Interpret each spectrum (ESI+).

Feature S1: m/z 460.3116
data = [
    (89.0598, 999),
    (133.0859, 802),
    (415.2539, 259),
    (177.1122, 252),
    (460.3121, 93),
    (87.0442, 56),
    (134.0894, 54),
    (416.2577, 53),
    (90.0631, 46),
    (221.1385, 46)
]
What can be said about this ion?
Tentatively PEG-10EO, CCOCCOCCOCCOCCOCCOCCOCCOCCOCCO (C20H42O10, [M+NH4]+). Likely class: Organooxygen compounds. Observed at 1.9 min.
Ranked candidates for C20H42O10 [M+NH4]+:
- PEG-10EO, CCOCCOCCOCCOCCOCCOCCOCCOCCOCCO (0.55)
- other (0.45)
Assigned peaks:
- 460.3121 C20H46NO10+ (precursor)
- 415.2539 C18H39O10+ (C2H7N lost)
- 221.1385 C10H21O5+
- 177.1122 C8H17O4+
- 133.0859 C6H13O3+
- 89.0598 C4H9O2+
- 87.0442 C4H7O2+

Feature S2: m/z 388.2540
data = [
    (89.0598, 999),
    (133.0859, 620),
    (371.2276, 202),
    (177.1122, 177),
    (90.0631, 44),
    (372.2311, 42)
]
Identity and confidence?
[M+NH4]+ of C16H34O9, probably Octaethylene glycol, OCCOCCOCCOCCOCCOCCOCCOCCO. Likely class: Organooxygen compounds. Observed at 1.8 min.
Ranked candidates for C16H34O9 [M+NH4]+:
- Octaethylene glycol, OCCOCCOCCOCCOCCOCCOCCOCCO (0.90)
- other (0.10)
Assigned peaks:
- 371.2276 C16H35O9+ (NH3 lost)
- 177.1122 C8H17O4+ from *CCOCCOCCOCCO
- 133.0859 C6H13O3+ from *CCOCCOCCO
- 89.0598 C4H9O2+ from *CCOCCO

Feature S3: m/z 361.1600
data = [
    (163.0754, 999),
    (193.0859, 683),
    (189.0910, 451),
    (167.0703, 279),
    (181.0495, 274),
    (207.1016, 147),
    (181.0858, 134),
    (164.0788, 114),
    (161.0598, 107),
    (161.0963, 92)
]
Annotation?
Tentative composition C27H21O+. Possibly formed in the source. Some main peaks are unassigned, so the spectrum may be mixed. Observed at 1.9 min.

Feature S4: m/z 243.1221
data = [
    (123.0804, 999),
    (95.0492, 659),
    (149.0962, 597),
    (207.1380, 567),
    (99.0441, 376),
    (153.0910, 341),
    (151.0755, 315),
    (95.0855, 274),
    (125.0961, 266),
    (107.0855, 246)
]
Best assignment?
Likely formula C12H18O5 ([M+H]+, ion C12H19O5+). Observed at 1.8 min.
Assigned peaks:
- 153.0910 C9H13O2+ (C3H6O3 lost)
- 151.0755 C9H11O2+ (C3H8O3 lost)
- 149.0962 C10H13O+ (C2H6O4 lost)
- 125.0961 C8H13O+
- 123.0804 C8H11O+
- 107.0855 C8H11+
- 99.0441 C5H7O2+
- 95.0855 C7H11+
- 95.0492 C6H7O+

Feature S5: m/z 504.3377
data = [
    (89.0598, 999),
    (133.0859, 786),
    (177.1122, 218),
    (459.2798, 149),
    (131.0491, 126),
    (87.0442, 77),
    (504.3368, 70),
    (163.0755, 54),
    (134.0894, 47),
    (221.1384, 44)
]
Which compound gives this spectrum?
Tentatively CCOCCOCCOCCOCCOCCOCCOCCOCCOCCOCCO (C22H46O11, [M+NH4]+). Likely class: Organooxygen compounds. Observed at 1.9 min.
Ranked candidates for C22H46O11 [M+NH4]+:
- CCOCCOCCOCCOCCOCCOCCOCCOCCOCCOCCO (0.63)
- OCCOCCOCCOCCOCCCCOCCOCCOCCOCCOCCO (0.03)
- other (0.34)
Assigned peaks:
- 504.3368 C22H50NO11+ (precursor)
- 459.2798 C20H43O11+ (C2H7N lost)
- 221.1384 C10H21O5+
- 177.1122 C8H17O4+
- 163.0755 C10H11O2+
- 133.0859 C6H13O3+
- 131.0491 C9H7O+
- 89.0598 C4H9O2+
- 87.0442 C4H7O2+

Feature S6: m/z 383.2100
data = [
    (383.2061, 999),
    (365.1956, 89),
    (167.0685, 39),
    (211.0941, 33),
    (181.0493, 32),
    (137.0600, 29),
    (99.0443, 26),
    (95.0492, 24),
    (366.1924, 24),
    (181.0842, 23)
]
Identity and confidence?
No annotation. Observed at 1.9 min.

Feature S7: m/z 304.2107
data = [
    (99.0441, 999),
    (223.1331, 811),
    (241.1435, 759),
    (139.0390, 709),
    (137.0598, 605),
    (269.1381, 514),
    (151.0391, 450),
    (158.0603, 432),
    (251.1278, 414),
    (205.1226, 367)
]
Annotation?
Ranked ion formulas (unconfirmed): C15H30NO5+ 0.24. Observed at 1.9 min.

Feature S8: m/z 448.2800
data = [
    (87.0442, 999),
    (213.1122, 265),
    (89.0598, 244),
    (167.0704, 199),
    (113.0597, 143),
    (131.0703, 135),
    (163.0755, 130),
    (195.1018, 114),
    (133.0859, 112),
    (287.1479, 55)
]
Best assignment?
Low-mass fragments fit 89.0598 C4H9O2+, 87.0442 C4H7O2+. Often a marker: 89.0598 (polyethylene glycol unit); isomers are possible. Ranked ion formulas (unconfirmed): C24H38N3O5+ 0.13. Observed at 1.8 min.

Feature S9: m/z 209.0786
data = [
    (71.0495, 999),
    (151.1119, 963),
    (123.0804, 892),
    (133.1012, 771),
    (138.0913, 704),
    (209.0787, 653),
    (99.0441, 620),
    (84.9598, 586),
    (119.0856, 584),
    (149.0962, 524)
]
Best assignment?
No annotation. Observed at 1.9 min.

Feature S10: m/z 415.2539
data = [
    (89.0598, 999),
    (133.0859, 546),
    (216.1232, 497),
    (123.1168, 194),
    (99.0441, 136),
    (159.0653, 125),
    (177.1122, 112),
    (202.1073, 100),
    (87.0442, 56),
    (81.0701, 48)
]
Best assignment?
[M+H]+ of C18H38O10, probably Nonaethylene glycol, OCCOCCOCCOCCOCCOCCOCCOCCOCCO. Likely class: Organooxygen compounds. Observed at 1.9 min.
Ranked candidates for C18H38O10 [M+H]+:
- Nonaethylene glycol, OCCOCCOCCOCCOCCOCCOCCOCCOCCO (0.86)
- other (0.14)
Assigned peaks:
- 177.1122 C8H17O4+ from *CCOCCOCCOCCO
- 159.0653 C7H11O4+
- 133.0859 C6H13O3+ from *CCOCCOCCO
- 123.1168 C9H15+
- 99.0441 C5H7O2+
- 89.0598 C4H9O2+ from *CCOCCO
- 87.0442 C4H7O2+
- 81.0701 C6H9+

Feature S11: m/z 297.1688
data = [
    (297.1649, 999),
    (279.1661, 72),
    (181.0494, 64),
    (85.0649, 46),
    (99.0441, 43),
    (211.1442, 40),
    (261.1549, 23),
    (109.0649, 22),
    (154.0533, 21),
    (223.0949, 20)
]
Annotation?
Unknown. Observed at 1.9 min.

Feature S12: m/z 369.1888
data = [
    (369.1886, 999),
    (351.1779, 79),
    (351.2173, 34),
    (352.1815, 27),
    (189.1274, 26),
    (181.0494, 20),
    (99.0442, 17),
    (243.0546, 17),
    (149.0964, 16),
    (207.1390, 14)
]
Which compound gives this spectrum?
Mass differences fit H2O to 351.1779, C6H12O6 to 189.1274. Observed at 1.8 min.

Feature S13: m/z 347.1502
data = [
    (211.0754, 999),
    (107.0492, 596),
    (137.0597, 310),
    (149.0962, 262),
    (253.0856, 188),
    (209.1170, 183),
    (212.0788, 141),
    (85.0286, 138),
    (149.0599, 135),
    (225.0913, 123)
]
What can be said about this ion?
Reads as metal adduct ion. Observed at 1.9 min.

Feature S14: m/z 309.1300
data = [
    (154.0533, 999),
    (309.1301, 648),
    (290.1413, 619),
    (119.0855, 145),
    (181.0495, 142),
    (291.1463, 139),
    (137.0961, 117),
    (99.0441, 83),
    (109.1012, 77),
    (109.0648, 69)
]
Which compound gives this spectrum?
The ion is C14H22NaO6+. This scan alone may not settle the call. Some main peaks are unassigned, so the spectrum may be mixed. Observed at 1.9 min.

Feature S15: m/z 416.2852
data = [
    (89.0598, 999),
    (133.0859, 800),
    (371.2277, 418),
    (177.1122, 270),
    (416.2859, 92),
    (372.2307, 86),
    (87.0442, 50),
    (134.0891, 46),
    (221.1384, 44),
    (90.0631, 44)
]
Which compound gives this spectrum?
Likely formula C18H38O9 ([M+NH4]+, ion C18H42NO9+). Likely class: Organooxygen compounds. Observed at 1.8 min.
Ranked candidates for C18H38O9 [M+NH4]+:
- 3,6,9,12,15,18,21,24-octaoxahexacosan-1-ol, CCOCCOCCOCCOCCOCCOCCOCCOCCO (0.41)
- other (0.59)
Assigned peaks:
- 416.2859 C18H42NO9+ (precursor)
- 371.2277 C16H35O9+ (C2H7N lost)
- 221.1384 C10H21O5+
- 177.1122 C8H17O4+
- 133.0859 C6H13O3+
- 89.0598 C4H9O2+
- 87.0442 C4H7O2+

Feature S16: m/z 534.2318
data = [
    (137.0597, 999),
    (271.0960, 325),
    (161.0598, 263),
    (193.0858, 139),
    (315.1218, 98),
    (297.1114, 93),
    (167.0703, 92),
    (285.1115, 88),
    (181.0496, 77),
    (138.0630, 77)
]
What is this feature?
Likely formula C27H32O10 ([M+NH4]+, ion C27H36NO10+). Observed at 1.9 min.
Ranked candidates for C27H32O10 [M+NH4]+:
- COc1cc(C(O)C(CO)Oc2ccc(C(O)C(CO)c3ccc(O)c(OC)c3)cc2OC)ccc1O (0.18)
- other (0.82)
Assigned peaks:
- 315.1218 C18H19O5+
- 297.1114 C18H17O4+
- 285.1115 C17H17O4+
- 271.0960 C16H15O4+
- 193.0858 C11H13O3+
- 181.0496 C9H9O4+
- 167.0703 C9H11O3+
- 161.0598 C10H9O2+
- 137.0597 C8H9O2+

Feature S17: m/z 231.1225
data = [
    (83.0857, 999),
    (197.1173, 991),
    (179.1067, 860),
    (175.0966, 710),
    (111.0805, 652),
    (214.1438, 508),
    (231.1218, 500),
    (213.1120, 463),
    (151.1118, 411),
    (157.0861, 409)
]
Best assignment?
Likely formula C11H18O5 ([M+H]+, ion C11H19O5+). Observed at 1.9 min.
Ranked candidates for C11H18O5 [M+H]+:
- 8-(oxiran-2-ylmethoxy)-8-oxooctanoic acid, O=C(O)CCCCCCC(=O)OCC1CO1 (0.12)
- other (0.88)
Assigned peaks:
- 231.1218 C11H19O5+ (precursor)
- 213.1120 C11H17O4+ (H2O lost)
- 175.0966 C8H15O4+ (C3H4O lost)
- 157.0861 C8H13O3+ (C3H6O2 lost)
- 151.1118 C10H15O+ (CH4O4 lost)
- 111.0805 C7H11O+
- 83.0857 C6H11+

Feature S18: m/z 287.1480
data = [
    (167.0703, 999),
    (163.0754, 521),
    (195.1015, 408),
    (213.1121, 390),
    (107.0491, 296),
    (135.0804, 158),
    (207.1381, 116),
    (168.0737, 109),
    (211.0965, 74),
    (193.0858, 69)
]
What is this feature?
Likely formula C14H22O6 ([M+H]+, ion C14H23O6+). Observed at 1.8 min.
Ranked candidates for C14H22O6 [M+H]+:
- COc1cc(CCCO)cc(OC)c1OC(CO)CO (0.14)
- other (0.86)
Assigned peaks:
- 213.1121 C11H17O4+ (C3H6O2 lost)
- 211.0965 C11H15O4+ (C3H8O2 lost)
- 207.1381 C13H19O2+ (CH4O4 lost)
- 195.1015 C11H15O3+ (C3H8O3 lost)
- 193.0858 C11H13O3+ (C3H10O3 lost)
- 167.0703 C9H11O3+
- 135.0804 C9H11O+
- 107.0491 C7H7O+

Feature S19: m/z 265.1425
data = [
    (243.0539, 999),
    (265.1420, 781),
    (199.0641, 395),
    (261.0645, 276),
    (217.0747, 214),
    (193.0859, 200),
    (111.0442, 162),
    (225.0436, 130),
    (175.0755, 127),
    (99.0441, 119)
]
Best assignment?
The ion is C15H21O4+. This scan alone may not settle the call. Some main peaks are unassigned, so the spectrum may be mixed. Observed at 1.8 min.

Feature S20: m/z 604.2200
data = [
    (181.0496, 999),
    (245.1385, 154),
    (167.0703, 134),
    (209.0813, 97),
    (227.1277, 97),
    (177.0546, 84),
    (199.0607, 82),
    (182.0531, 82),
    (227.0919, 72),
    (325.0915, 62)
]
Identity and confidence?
[M+NH4]+ of C26H34O15; a weak lead is COc1cc(C(=O)OCC2OC(OC(CO)C(O)c3cc(OC)c(O)c(OC)c3)C(O)C(O)C2O)cc(OC)c1O or something close to it. Likely class: Tannins. Observed at 1.8 min.
Ranked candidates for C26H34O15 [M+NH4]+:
- COc1cc(C(=O)OCC2OC(OC(CO)C(O)c3cc(OC)c(O)c(OC)c3)C(O)C(O)C2O)cc(OC)c1O (0.34)
- COc1cc(C(=O)OCC2OC(Oc3c(OC)cc(C(O)C(O)CO)cc3OC)C(O)C(O)C2O)cc(OC)c1O (in silico) (0.04)
- other (0.62)
Assigned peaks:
- 325.0915 C15H17O8+
- 245.1385 C12H21O5+
- 227.1277 C12H19O4+
- 227.0919 C11H15O5+
- 209.0813 C11H13O4+
- 199.0607 C9H11O5+
- 181.0496 C9H9O4+
- 177.0546 C10H9O3+
- 167.0703 C9H11O3+

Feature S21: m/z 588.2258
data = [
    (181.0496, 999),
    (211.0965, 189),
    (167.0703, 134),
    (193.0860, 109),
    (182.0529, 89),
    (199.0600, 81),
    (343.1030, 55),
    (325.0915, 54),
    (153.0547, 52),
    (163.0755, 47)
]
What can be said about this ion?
Likely formula C26H34O14 ([M+NH4]+, ion C26H38NO14+). Observed at 2.0 min.
Assigned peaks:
- 343.1030 C15H19O9+
- 325.0915 C15H17O8+
- 211.0965 C11H15O4+
- 199.0600 C9H11O5+
- 193.0860 C11H13O3+
- 181.0496 C9H9O4+
- 167.0703 C9H11O3+
- 163.0755 C10H11O2+
- 153.0547 C8H9O3+

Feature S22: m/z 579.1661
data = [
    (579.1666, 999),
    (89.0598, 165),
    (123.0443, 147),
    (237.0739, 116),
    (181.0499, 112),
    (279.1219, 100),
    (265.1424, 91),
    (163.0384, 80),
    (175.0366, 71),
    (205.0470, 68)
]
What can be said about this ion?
Tentative composition C25H32NaO14+. Observed at 1.8 min.
Assigned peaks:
- 579.1666 C25H32NaO14+ (precursor)
- 237.0739 C10H14NaO5+
- 205.0470 C9H10NaO4+
- 181.0499 C9H9O4+
- 175.0366 C8H8NaO3+
- 163.0384 C9H7O3+
- 123.0443 C7H7O2+
- 89.0598 C4H9O2+

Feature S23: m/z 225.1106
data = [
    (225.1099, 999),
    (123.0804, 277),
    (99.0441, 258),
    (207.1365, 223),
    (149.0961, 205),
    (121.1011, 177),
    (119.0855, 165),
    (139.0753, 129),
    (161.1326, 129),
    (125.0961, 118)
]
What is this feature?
Low-mass fragments fit 121.1011 C9H13+, 119.0855 C9H11+. Observed at 1.9 min.

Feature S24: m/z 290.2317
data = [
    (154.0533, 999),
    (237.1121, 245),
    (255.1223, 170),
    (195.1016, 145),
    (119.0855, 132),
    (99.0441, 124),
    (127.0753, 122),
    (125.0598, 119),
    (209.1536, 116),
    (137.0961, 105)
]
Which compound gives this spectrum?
Tentative composition C15H32NO4+. This scan alone may not settle the call. Some main peaks are unassigned, so the spectrum may be mixed. Observed at 1.9 min.

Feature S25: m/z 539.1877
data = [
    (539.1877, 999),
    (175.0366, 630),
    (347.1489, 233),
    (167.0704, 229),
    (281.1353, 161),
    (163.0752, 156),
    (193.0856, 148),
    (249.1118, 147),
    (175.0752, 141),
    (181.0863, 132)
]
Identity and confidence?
Likely formula C27H32O10 ([M+Na]+, ion C27H32NaO10+). This ion alone may not settle the call. Observed at 1.9 min.
Assigned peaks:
- 539.1877 C27H32NaO10+ (precursor)
- 281.1353 C13H22NaO5+
- 249.1118 C14H17O4+
- 193.0856 C11H13O3+
- 181.0863 C10H13O3+
- 175.0752 C11H11O2+
- 175.0366 C8H8NaO3+
- 167.0704 C9H11O3+
- 163.0752 C10H11O2+

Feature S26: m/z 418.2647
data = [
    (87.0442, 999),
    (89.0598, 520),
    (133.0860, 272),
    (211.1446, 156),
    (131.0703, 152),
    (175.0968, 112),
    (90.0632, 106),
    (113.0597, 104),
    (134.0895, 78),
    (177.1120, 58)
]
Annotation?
Likely formula C17H36O10 ([M+NH4]+, ion C17H40NO10+). This scan alone may not settle the call. Observed at 1.9 min.
Ranked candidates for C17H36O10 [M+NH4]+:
- COC(O)COCCOCCOCCOCCOCCOCCOCCO (0.12)
- other (0.88)
Assigned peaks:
- 177.1120 C8H17O4+
- 175.0968 C8H15O4+
- 133.0860 C6H13O3+
- 131.0703 C6H11O3+
- 113.0597 C6H9O2+
- 89.0598 C4H9O2+
- 87.0442 C4H7O2+

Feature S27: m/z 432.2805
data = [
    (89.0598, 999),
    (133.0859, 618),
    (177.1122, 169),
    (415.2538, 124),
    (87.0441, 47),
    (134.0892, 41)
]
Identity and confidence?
[M+NH4]+ of C18H38O10, probably Nonaethylene glycol, OCCOCCOCCOCCOCCOCCOCCOCCOCCO. Likely class: Organooxygen compounds. Observed at 1.9 min.
Ranked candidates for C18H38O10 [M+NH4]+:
- Nonaethylene glycol, OCCOCCOCCOCCOCCOCCOCCOCCOCCO (0.88)
- other (0.12)
Assigned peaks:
- 415.2538 C18H39O10+ (NH3 lost)
- 177.1122 C8H17O4+ from *CCOCCOCCOCCO
- 133.0859 C6H13O3+ from *CCOCCOCCO
- 89.0598 C4H9O2+ from *CCOCCO
- 87.0441 C4H7O2+

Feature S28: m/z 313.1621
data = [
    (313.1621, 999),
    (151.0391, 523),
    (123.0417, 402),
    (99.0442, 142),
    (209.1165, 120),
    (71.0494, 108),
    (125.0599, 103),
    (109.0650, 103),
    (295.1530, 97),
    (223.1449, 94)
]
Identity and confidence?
Mass differences fit H2O to 295.1530. Observed at 1.8 min.

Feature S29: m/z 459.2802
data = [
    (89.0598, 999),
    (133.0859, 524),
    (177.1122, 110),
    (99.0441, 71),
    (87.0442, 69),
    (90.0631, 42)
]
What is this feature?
[M+H]+ of C20H42O11, probably decaethylene glycol, OCCOCCOCCOCCOCCOCCOCCOCCOCCOCCO. Likely class: Organooxygen compounds. Observed at 1.9 min.
Ranked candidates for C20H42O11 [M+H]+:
- decaethylene glycol, OCCOCCOCCOCCOCCOCCOCCOCCOCCOCCO (0.77)
- other (0.23)
Assigned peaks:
- 177.1122 C8H17O4+ from *CCOCCOCCOCCO
- 133.0859 C6H13O3+ from *CCOCCOCCO
- 99.0441 C5H7O2+
- 89.0598 C4H9O2+ from *CCOCCO
- 87.0442 C4H7O2+

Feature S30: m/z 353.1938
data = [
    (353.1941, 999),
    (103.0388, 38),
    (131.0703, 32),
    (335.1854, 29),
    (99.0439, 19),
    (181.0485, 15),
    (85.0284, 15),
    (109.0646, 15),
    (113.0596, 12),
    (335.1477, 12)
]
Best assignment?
Low-mass fragments fit 103.0388 C4H7O3+, 85.0284 C4H5O2+. Observed at 1.9 min.

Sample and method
Organism: Homo sapiens
Instrument: Q Exactive
Method: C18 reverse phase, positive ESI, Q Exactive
Material: arm skin swab
Time: day 4
Extract: ethanol-water (9:1)
Tags: SEED, untargeted metabolomics, fecal
